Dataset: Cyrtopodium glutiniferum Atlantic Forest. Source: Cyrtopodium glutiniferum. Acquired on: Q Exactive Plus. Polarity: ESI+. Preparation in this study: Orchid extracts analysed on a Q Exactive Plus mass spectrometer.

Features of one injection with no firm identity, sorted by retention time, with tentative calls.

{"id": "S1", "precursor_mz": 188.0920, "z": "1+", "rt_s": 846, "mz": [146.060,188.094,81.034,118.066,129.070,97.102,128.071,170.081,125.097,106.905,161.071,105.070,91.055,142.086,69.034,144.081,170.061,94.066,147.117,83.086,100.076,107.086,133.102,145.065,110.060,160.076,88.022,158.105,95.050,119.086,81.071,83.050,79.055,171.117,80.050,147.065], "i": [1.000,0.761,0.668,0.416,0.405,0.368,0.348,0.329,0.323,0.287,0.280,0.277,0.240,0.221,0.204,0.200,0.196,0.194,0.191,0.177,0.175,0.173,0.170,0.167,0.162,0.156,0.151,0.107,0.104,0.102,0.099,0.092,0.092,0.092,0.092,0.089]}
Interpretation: Tentative composition C8H14NO4+.

{"id": "S2", "precursor_mz": 255.1594, "z": "1+", "rt_s": 847, "mz": [237.148,93.071,197.097,191.144,79.055,81.071,69.071,119.086,125.097,219.138,139.076,179.086,95.086,207.081,135.117,173.132,67.055,109.102,91.055,135.081,107.086,133.101,99.045,255.159,83.050,111.081,97.065,131.086,105.070,85.065,123.080,121.065,157.065,55.019,121.101,198.100], "i": [1.000,0.906,0.836,0.819,0.748,0.685,0.644,0.615,0.614,0.588,0.532,0.508,0.496,0.487,0.473,0.441,0.413,0.406,0.398,0.387,0.379,0.371,0.360,0.343,0.307,0.300,0.283,0.277,0.273,0.271,0.268,0.242,0.231,0.224,0.223,0.132], "assignment": ["","C7H9+ (C7H14O4 lost)","","C13H19O+ (CH2O2 + H2O lost)","C6H7+ (C8H16O4 lost)","C6H9+ (C8H14O4 lost)","C5H9+ (C9H14O4 lost)","C9H11+ (C5H12O4 lost)","C8H13O+ (C6H10O3 lost)","C14H19O2+ (2 H2O lost)","C8H11O2+ (C6H12O2 lost)","","C7H11+ (C7H12O4 lost)","","C10H15+ (C4H8O4 lost)","","C5H7+ (C9H16O4 lost)","C8H13+ (C6H10O4 lost)","C7H7+ (C7H16O4 lost)","C9H11O+ (C5H12O3 lost)","C8H11+ (C6H12O4 lost)","C10H13+ (C4H10O4 lost)","C5H7O2+ (C9H16O2 lost)","precursor","C5H7O+ (C9H16O3 lost)","C7H11O+ (C7H12O3 lost)","C6H9O+ (C8H14O3 lost)","C10H11+ (C4H12O4 lost)","C8H9+ (C6H14O4 lost)","C5H9O+ (C9H14O3 lost)","C8H11O+ (C6H12O3 lost)","C8H9O+ (C6H14O3 lost)","C11H9O+ (C3H14O3 lost)","C3H3O+","C9H13+ (C5H10O4 lost)",""]}
Interpretation: The ion is C14H23O4+.

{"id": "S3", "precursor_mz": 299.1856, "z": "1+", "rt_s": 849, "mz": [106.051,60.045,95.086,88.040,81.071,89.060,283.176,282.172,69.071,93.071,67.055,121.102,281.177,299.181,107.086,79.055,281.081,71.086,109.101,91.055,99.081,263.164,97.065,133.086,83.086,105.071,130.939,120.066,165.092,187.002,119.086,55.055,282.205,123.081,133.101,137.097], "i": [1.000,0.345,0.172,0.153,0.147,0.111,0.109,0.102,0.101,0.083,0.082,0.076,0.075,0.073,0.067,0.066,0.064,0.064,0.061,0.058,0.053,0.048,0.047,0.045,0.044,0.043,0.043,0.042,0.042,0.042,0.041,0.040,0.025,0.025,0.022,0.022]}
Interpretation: By mass alone: 121.102 C9H13+, 109.101 C8H13+, 107.086 C8H11+, 106.051 C3H8NO3+, 99.081 C6H11O+, 95.086 C7H11+, 93.071 C7H9+, 91.055 C7H7+, 89.060 C4H9O2+, 88.040 C3H6NO2+, 81.071 C6H9+, 79.055 C6H7+, 71.086 C5H11+, 67.055 C5H7+. No confident formula. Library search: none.

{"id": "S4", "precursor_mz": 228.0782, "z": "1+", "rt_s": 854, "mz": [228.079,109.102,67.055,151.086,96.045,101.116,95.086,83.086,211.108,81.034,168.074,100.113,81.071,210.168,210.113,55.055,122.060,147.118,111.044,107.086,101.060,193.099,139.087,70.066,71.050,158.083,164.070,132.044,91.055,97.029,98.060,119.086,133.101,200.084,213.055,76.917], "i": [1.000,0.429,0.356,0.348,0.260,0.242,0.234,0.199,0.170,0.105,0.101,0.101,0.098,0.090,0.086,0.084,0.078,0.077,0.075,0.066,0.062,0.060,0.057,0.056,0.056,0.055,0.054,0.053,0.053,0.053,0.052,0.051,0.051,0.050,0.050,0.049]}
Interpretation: Losses from the precursor: CO to 200.084. By mass alone: 147.118 C11H15+, 122.060 C7H8NO+, 119.086 C9H11+, 111.044 C6H7O2+, 109.102 C8H13+, 107.086 C8H11+, 101.060 C5H9O2+, 100.113 C6H14N+, 98.060 C5H8NO+, 97.029 C5H5O2+, 96.045 C5H6NO+, 95.086 C7H11+, 91.055 C7H7+, 83.086 C6H11+, 81.071 C6H9+, 81.034 C5H5O+, 71.050 C4H7O+, 70.066 C4H8N+. No confident formula. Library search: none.

{"id": "S5", "precursor_mz": 410.2026, "z": "1+", "rt_s": 859, "mz": [85.029,127.039,105.019,97.029,145.050,109.029,159.029,87.008,69.034,231.051,81.034,99.045,351.216,249.060,73.029,72.082,392.241,248.077,213.040,108.045,128.042,129.019,74.061,55.019,110.033,369.227,71.050,120.066,393.185,95.086,369.317,103.058,53.039,57.034,146.053,70.066], "i": [1.000,0.909,0.689,0.573,0.502,0.378,0.338,0.333,0.308,0.295,0.276,0.210,0.187,0.131,0.106,0.096,0.092,0.058,0.054,0.051,0.050,0.050,0.049,0.048,0.042,0.040,0.038,0.036,0.035,0.028,0.027,0.026,0.026,0.026,0.026,0.026], "assignment": ["C4H5O2+","C6H7O3+","C3H5O4+","C5H5O2+","C6H9O4+","C6H5O2+","C6H7O5+","C3H3O3+","C4H5O+","","C5H5O+","C5H7O2+","","","C3H5O2+","","","C9H14NO7+ (C8H18O3 lost)","C9H9O6+ (C8H23NO4 lost)","","","C5H5O4+","","C3H3O+","","","","","","","","","","","",""]}
Interpretation: Likely formula C17H28O10 ([M+NH4]+, ion C17H32NO10+).
Structure candidates for C17H28O10 [M+NH4]+, most likely first: 0.19 CCCCCCCC(=O)OC1OC(COC(=O)CC(=O)O)C(O)C(O)C1O (in silico); 0.81 something else

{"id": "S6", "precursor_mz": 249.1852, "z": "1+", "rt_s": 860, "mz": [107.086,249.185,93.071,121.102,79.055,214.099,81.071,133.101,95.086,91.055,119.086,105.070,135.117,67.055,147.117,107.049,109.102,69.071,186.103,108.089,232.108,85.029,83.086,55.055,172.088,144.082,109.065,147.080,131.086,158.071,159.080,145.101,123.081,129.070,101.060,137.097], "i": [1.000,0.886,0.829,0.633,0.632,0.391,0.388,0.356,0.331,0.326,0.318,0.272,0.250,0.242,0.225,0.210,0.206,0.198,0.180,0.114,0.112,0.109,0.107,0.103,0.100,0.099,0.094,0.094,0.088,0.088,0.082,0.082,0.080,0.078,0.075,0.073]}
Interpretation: Formula candidates: C16H25O2+ (75% of fragment height). Under C16H25O2+: main product ions: 147.117 C11H15+, 147.080 C10H11O+, 145.101 C11H13+, 137.097 C9H13O+, 135.117 C10H15+, 133.101 C10H13+, 131.086 C10H11+, 129.070 C10H9+, 123.081 C8H11O+, 121.102 C9H13+, 119.086 C9H11+, 109.102 C8H13+, 109.065 C7H9O+, 107.086 C8H11+, 107.049 C7H7O+, 105.070 C8H9+, 101.060 C5H9O2+, 95.086 C7H11+, 93.071 C7H9+, 91.055 C7H7+, 85.029 C4H5O2+, 83.086 C6H11+, 81.071 C6H9+, 79.055 C6H7+, 69.071 C5H9+, 67.055 C5H7+, 55.055 C4H7+. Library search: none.

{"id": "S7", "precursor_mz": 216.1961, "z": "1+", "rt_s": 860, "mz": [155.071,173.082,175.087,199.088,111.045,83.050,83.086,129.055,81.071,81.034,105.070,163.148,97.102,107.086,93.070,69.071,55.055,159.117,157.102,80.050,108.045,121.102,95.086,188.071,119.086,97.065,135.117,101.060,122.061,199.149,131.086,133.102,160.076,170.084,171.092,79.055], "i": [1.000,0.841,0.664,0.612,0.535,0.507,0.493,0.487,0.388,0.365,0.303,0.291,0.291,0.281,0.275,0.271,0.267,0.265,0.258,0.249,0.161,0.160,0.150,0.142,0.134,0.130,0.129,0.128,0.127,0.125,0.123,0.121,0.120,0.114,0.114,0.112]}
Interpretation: Tentative composition C12H26NO2+.

{"id": "S8", "precursor_mz": 785.2774, "z": "1+", "rt_s": 860, "mz": [137.060,785.279,483.163,325.104,719.418,410.133,424.986,636.941,94.126,173.035], "i": [1.000,0.602,0.090,0.073,0.071,0.069,0.041,0.039,0.038,0.035], "assignment": ["C8H9O2+","precursor","","","","","","","",""]}
Interpretation: Likely formula C41H46O14 ([M+Na]+, ion C41H46NaO14+). A better scan would help confirm this.

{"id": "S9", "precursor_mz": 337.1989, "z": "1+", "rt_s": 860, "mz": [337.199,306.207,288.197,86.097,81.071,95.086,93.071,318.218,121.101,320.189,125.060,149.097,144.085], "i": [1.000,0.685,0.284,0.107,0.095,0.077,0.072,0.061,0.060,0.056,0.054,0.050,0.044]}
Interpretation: By mass alone: 125.060 C7H9O2+, 95.086 C7H11+, 93.071 C7H9+, 86.097 C5H12N+, 81.071 C6H9+. Commonly read as 86.097 (leucine or isoleucine immonium), though other structures fit. No confident formula. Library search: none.

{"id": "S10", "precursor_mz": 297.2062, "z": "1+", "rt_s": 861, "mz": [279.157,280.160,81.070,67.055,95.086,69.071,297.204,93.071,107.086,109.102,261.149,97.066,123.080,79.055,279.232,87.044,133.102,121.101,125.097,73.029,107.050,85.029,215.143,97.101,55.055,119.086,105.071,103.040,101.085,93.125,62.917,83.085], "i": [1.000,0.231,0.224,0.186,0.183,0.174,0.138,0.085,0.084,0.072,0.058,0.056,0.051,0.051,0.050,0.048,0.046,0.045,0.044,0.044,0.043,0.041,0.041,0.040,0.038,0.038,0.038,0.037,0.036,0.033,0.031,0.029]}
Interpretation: By mass alone: 109.102 C8H13+, 107.086 C8H11+, 97.066 C6H9O+, 95.086 C7H11+, 93.071 C7H9+, 81.070 C6H9+, 79.055 C6H7+, 69.071 C5H9+, 67.055 C5H7+. No confident formula. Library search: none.

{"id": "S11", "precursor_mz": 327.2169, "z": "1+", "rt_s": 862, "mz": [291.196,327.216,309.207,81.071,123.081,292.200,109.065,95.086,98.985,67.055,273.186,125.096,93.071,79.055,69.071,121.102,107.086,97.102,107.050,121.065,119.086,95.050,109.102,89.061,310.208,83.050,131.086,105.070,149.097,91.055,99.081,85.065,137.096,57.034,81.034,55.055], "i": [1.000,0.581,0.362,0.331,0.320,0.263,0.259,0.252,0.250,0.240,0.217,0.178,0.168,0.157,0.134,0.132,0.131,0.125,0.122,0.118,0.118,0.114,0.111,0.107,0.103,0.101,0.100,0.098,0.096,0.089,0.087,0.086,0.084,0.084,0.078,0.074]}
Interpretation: Losses from the precursor: H2O to 309.207, 2 H2O to 291.196, 3 H2O to 273.186. By mass alone: 149.097 C10H13O+, 125.096 C8H13O+, 123.081 C8H11O+, 121.102 C9H13+, 121.065 C8H9O+, 119.086 C9H11+, 109.102 C8H13+, 109.065 C7H9O+, 107.086 C8H11+, 107.050 C7H7O+, 105.070 C8H9+, 99.081 C6H11O+, 97.102 C7H13+, 95.086 C7H11+, 95.050 C6H7O+, 93.071 C7H9+, 91.055 C7H7+, 89.061 C4H9O2+, 85.065 C5H9O+, 83.050 C5H7O+, 81.071 C6H9+, 81.034 C5H5O+, 79.055 C6H7+, 69.071 C5H9+. No confident formula. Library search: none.

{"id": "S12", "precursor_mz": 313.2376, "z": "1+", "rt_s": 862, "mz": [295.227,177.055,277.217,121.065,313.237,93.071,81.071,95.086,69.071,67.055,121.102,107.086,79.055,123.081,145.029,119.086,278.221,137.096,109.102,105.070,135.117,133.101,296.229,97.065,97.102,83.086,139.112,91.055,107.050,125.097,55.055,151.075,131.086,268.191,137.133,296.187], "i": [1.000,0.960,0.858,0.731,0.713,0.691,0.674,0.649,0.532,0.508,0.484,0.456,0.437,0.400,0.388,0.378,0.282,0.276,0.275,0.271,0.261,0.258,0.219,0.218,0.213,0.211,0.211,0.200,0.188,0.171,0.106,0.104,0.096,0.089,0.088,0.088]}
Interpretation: Losses from the precursor: H2O to 295.227, 2 H2O to 277.217. By mass alone: 139.112 C9H15O+, 137.133 C10H17+, 137.096 C9H13O+, 135.117 C10H15+, 125.097 C8H13O+, 123.081 C8H11O+, 121.102 C9H13+, 109.102 C8H13+, 107.086 C8H11+, 107.050 C7H7O+, 105.070 C8H9+, 97.102 C7H13+, 97.065 C6H9O+, 95.086 C7H11+, 93.071 C7H9+, 91.055 C7H7+, 83.086 C6H11+, 81.071 C6H9+, 67.055 C5H7+. Commonly read as 91.055 (benzyl or tropylium), though other structures fit. No confident formula. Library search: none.

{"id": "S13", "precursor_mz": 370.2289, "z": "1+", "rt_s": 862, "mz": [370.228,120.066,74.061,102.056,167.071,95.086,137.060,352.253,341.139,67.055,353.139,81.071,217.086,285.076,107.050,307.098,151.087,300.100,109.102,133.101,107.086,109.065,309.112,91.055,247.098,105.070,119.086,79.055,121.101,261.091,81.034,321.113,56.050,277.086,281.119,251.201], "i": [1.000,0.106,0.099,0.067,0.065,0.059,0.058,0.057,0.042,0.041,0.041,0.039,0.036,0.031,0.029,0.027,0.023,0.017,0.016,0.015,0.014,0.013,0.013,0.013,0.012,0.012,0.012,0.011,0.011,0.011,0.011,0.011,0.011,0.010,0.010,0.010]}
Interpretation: By mass alone: 133.101 C10H13+, 120.066 C4H10NO3+, 119.086 C9H11+, 109.102 C8H13+, 109.065 C7H9O+, 107.086 C8H11+, 107.050 C7H7O+, 105.070 C8H9+, 102.056 C4H8NO2+, 95.086 C7H11+, 91.055 C7H7+, 81.071 C6H9+, 81.034 C5H5O+, 79.055 C6H7+, 74.061 C3H8NO+, 67.055 C5H7+, 56.050 C3H6N+. No confident formula. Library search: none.

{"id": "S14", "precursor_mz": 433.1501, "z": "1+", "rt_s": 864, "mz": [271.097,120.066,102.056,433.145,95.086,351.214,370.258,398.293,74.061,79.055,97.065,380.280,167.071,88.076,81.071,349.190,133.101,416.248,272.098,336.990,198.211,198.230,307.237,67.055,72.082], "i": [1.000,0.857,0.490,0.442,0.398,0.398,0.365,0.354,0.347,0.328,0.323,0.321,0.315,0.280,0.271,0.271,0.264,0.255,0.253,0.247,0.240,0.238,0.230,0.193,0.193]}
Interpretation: Tentative composition C22H25O9+. Much of the strong signal is not assigned to this ion.

{"id": "S15", "precursor_mz": 422.2520, "z": "1+", "rt_s": 865, "mz": [422.253,351.215,203.053,120.082,333.205,201.037,404.242,243.103,137.060,352.218,166.087,334.205,95.086,332.220,109.102,67.055,244.106,93.070,133.102,245.188,175.149,386.234,105.070,221.154,405.170,79.055,350.234,296.149,411.187,405.243,203.143,145.102], "i": [1.000,0.125,0.099,0.066,0.064,0.055,0.049,0.044,0.033,0.033,0.028,0.028,0.026,0.021,0.018,0.012,0.011,0.010,0.010,0.009,0.009,0.009,0.008,0.007,0.007,0.006,0.006,0.006,0.006,0.006,0.006,0.005], "assignment": ["precursor","","C6H12NaO6+","C8H10N+","C18H30NaO4+ (C3H7NO2 lost)","C6H10NaO6+","C21H35NNaO5+ (H2O lost)","","C8H9O2+","","C9H12NO2+","","C7H11+","C18H31NNaO3+ (C3H6O3 lost)","C8H13+","C5H7+","","C7H9+","C10H13+","C15H26NaO+ (C6H11NO5 lost)","C13H19+","","C8H9+","C14H21O2+","","C6H7+","C20H32NO4+ (CH5NaO2 lost)","C13H23NNaO5+ (C8H14O lost)","","","C14H19O+","C11H13+"]}
Interpretation: Likely formula C21H37NO6 ([M+Na]+, ion C21H37NNaO6+).

{"id": "S16", "precursor_mz": 597.2341, "z": "1+", "rt_s": 866, "mz": [153.055,371.114,339.087,191.071,151.040,181.050,167.071,111.045,340.091,372.115,121.029,311.092,125.060,296.069,401.124,283.098,110.037,263.093,137.060,65.039,154.058,131.050,195.065,163.076,107.050,121.066,250.062,339.125,161.060,417.155,265.087,147.044,168.074,261.076,182.053,383.112], "i": [1.000,0.679,0.538,0.422,0.378,0.360,0.327,0.273,0.170,0.168,0.158,0.154,0.148,0.142,0.134,0.121,0.116,0.073,0.070,0.069,0.069,0.068,0.067,0.066,0.065,0.064,0.061,0.061,0.056,0.054,0.054,0.047,0.047,0.046,0.044,0.040], "assignment": ["C8H9O3+","C20H19O7+","C19H15O6+","C11H11O3+","C8H7O3+","C9H9O4+","C9H11O3+","C6H7O2+","","","C7H5O2+","","C7H9O2+","C17H12O5+•","C21H21O8+ (C11H16O3 lost)","C17H15O4+","C6H6O2+•","C14H15O5+","C8H9O2+","C5H5+","","C9H7O+","C10H11O4+","C10H11O2+","C7H7O+","C8H9O+","","C20H19O5+","C10H9O2+","","C17H13O3+","","","C14H13O5+","",""]}
Interpretation: Likely formula C32H36O11 ([M+H]+, ion C32H37O11+).
